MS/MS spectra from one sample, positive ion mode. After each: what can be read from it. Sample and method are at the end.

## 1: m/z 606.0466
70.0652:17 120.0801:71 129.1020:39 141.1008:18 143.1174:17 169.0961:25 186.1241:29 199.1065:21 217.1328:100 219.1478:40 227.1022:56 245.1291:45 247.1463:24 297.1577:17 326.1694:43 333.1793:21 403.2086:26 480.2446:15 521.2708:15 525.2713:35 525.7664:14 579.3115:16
Fragments with one fitting formula: 129.1020 C6H13N2O+, 120.0801 C8H10N+, 70.0652 C4H8N+. Commonly read as 120.0801 (phenylalanine immonium), 70.0652 (proline immonium), though other structures fit. It comes off at 4.2 min.

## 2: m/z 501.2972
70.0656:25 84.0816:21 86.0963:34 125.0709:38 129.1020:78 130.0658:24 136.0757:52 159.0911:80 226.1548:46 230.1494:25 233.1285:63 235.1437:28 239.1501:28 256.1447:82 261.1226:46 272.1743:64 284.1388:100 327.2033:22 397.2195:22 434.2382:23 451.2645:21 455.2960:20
Fragments with one fitting formula: 159.0911 C10H11N2+, 136.0757 C8H10NO+, 129.1020 C6H13N2O+, 125.0709 C6H9N2O+, 86.0963 C5H12N+, 70.0656 C4H8N+. Commonly read as 159.0911 (tryptophan immonium), 136.0757 (tyrosine immonium), 86.0963 (leucine or isoleucine immonium), though other structures fit. It comes off at 4.2 min.

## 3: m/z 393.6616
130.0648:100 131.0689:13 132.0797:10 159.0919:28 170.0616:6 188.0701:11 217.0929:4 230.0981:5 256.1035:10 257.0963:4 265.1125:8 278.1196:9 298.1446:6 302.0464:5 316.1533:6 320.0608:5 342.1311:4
Fragments with one fitting formula: 159.0919 C10H11N2+, 130.0648 C9H8N+. Commonly read as 159.0919 (tryptophan immonium), 130.0648 (indole methylene), though other structures fit. It comes off at 4.4 min.

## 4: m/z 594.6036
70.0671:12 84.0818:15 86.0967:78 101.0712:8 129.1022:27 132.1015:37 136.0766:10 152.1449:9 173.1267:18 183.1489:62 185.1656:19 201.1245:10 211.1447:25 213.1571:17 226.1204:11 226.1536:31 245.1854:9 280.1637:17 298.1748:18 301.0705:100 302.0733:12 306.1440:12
Fragments with one fitting formula: 132.1015 C6H14NO2+, 129.1022 C6H13N2O+, 101.0712 C4H9N2O+, 86.0967 C5H12N+. Commonly read as 86.0967 (leucine or isoleucine immonium), though other structures fit. It comes off at 4.2 min.

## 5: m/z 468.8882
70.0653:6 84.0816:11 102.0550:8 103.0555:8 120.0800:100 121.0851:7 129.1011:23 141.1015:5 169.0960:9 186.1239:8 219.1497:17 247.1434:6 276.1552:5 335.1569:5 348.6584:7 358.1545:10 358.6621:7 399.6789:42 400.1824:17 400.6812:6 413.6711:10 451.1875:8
Fragments with one fitting formula: 120.0800 C8H10N+, 102.0550 C4H8NO2+, 70.0653 C4H8N+. Commonly read as 120.0800 (phenylalanine immonium), though other structures fit. It comes off at 4.5 min.

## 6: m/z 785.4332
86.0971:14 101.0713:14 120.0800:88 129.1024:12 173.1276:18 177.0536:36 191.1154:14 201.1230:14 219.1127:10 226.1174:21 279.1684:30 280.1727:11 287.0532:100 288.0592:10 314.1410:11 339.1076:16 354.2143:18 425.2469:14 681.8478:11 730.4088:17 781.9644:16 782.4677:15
Fragments with one fitting formula: 129.1024 C6H13N2O+, 120.0800 C8H10N+, 101.0713 C4H9N2O+. Commonly read as 120.0800 (phenylalanine immonium), though other structures fit. It comes off at 4.4 min.

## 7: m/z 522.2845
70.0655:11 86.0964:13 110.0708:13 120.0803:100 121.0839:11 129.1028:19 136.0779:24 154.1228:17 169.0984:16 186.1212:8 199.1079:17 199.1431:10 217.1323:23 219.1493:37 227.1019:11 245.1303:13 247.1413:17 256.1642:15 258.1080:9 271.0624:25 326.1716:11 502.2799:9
Fragments with one fitting formula: 154.1228 C9H16NO+, 120.0803 C8H10N+, 110.0708 C5H8N3+, 86.0964 C5H12N+, 70.0655 C4H8N+. Commonly read as 120.0803 (phenylalanine immonium), though other structures fit. It comes off at 4.3 min.

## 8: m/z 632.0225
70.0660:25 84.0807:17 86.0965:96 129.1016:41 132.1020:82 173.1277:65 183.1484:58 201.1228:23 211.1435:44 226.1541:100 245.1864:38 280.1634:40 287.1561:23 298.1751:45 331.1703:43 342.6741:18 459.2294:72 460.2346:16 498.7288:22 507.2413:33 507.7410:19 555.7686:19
Fragments with one fitting formula: 132.1020 C6H14NO2+, 86.0965 C5H12N+, 84.0807 C5H10N+. Commonly read as 86.0965 (leucine or isoleucine immonium), 84.0807 (lysine or pipecolate immonium), though other structures fit. It comes off at 4.2 min.

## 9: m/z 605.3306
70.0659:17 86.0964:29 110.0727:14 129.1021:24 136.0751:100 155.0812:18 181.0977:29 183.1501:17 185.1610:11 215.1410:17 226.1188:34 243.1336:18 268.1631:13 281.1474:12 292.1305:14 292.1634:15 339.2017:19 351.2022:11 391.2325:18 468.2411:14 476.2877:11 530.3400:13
Mass differences fit C5H7NO3 to 476.2877. Fragments with one fitting formula: 155.0812 C7H11N2O2+, 129.1021 C6H13N2O+, 86.0964 C5H12N+. Commonly read as 86.0964 (leucine or isoleucine immonium), though other structures fit. It comes off at 4.2 min.

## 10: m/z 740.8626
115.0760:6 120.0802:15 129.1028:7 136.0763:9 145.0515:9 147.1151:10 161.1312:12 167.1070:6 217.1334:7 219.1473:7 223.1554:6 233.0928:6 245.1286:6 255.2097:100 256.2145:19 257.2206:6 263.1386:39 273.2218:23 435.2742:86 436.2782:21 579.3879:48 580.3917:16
Fragments with one fitting formula: 167.1070 C10H15O2+, 129.1028 C6H13N2O+, 120.0802 C8H10N+. It comes off at 4.5 min.

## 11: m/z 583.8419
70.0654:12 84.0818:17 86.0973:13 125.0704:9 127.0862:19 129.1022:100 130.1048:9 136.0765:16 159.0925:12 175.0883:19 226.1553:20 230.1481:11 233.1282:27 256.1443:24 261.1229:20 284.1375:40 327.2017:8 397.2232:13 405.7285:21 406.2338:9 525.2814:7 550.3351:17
Fragments with one fitting formula: 129.1022 C6H13N2O+, 127.0862 C6H11N2O+, 70.0654 C4H8N+. It comes off at 4.1 min.

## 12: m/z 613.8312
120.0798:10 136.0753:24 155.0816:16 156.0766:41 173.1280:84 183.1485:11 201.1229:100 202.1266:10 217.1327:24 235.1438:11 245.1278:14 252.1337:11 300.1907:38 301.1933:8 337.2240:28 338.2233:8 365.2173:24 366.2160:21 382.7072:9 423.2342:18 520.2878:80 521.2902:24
Fragments with one fitting formula: 156.0766 C6H10N3O2+, 155.0816 C7H11N2O2+, 120.0798 C8H10N+. It comes off at 4.3 min.

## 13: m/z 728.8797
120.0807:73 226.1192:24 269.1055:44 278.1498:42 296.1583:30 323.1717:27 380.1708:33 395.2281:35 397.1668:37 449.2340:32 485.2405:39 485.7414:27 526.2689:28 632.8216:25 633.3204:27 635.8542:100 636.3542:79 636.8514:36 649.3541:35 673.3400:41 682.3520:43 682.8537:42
Fragments with one fitting formula: 120.0807 C8H10N+. Commonly read as 120.0807 (phenylalanine immonium), though other structures fit. It comes off at 4.3 min.

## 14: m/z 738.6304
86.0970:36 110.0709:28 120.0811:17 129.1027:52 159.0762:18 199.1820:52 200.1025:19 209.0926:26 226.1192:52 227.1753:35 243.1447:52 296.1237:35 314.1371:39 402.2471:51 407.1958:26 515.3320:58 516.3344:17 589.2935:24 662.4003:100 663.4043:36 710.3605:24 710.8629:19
Fragments with one fitting formula: 159.0762 C6H11N2O3+, 129.1027 C6H13N2O+, 120.0811 C8H10N+, 110.0709 C5H8N3+, 86.0970 C5H12N+. Commonly read as 120.0811 (phenylalanine immonium), 110.0709 (histidine immonium), 86.0970 (leucine or isoleucine immonium), though other structures fit. It comes off at 4.1 min.

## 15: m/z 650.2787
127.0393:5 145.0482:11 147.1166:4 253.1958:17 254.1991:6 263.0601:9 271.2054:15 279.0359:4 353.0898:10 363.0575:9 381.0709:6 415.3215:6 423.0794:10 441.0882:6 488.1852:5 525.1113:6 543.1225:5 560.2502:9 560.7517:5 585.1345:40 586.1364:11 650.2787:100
Fragments with one fitting formula: 147.1166 C11H15+, 127.0393 C6H7O3+. It comes off at 4.3 min.

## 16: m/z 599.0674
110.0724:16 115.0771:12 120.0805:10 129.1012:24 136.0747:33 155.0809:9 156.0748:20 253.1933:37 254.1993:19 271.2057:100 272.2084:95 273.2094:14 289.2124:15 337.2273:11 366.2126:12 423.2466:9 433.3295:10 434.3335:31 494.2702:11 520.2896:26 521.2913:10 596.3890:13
Fragments with one fitting formula: 120.0805 C8H10N+. It comes off at 4.3 min.

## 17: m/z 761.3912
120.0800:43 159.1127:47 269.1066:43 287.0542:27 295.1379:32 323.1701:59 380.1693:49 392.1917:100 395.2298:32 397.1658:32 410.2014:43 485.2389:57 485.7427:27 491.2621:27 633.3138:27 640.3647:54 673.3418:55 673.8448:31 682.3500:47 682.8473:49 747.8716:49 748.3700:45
Fragments with one fitting formula: 159.1127 C7H15N2O2+, 120.0800 C8H10N+. Commonly read as 120.0800 (phenylalanine immonium), though other structures fit. It comes off at 4.4 min.

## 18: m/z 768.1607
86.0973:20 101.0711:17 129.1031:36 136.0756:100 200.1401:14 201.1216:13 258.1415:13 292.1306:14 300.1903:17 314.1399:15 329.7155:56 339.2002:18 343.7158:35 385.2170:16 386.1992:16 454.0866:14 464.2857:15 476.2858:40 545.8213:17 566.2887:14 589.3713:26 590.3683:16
Fragments with one fitting formula: 136.0756 C8H10NO+, 101.0711 C4H9N2O+. Commonly read as 136.0756 (tyrosine immonium), though other structures fit. It comes off at 4.4 min.

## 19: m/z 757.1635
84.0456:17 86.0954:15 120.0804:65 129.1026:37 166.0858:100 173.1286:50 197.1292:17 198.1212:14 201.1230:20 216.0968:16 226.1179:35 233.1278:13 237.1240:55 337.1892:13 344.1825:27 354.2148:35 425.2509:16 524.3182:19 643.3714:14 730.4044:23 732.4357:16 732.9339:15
Fragments with one fitting formula: 129.1026 C6H13N2O+, 120.0804 C8H10N+. Commonly read as 120.0804 (phenylalanine immonium), though other structures fit. It comes off at 4.2 min.

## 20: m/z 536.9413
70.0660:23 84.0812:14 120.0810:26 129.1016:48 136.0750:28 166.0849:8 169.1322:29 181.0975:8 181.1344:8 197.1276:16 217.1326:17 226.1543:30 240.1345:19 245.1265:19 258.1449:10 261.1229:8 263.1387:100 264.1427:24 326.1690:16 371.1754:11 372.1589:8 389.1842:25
Fragments with one fitting formula: 120.0810 C8H10N+, 84.0812 C5H10N+. Commonly read as 120.0810 (phenylalanine immonium), though other structures fit. It comes off at 4.2 min.

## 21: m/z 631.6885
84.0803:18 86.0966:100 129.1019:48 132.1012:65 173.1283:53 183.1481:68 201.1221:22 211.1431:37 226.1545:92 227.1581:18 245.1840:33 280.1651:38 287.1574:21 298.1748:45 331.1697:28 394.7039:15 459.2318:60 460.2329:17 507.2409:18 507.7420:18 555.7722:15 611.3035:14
Fragments with one fitting formula: 173.1283 C8H17N2O2+, 129.1019 C6H13N2O+, 86.0966 C5H12N+, 84.0803 C5H10N+. Commonly read as 86.0966 (leucine or isoleucine immonium), 84.0803 (lysine or pipecolate immonium), though other structures fit. It comes off at 4.2 min.

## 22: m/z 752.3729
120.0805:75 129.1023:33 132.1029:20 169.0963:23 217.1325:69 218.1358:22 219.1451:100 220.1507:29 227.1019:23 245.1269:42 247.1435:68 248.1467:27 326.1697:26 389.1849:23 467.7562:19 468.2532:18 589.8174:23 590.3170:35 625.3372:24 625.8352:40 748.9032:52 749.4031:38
Fragments with one fitting formula: 129.1023 C6H13N2O+, 120.0805 C8H10N+. Commonly read as 120.0805 (phenylalanine immonium), though other structures fit. It comes off at 4.2 min.

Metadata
Source given for the study: food metagenome
MS platform: maXis
Sample metadata: material: food; method: C18 reverse phase, positive ESI, maXis Impact HD; extract: ethanol-water
Study: GFOP - Food - Plate1-26;28
MassIVE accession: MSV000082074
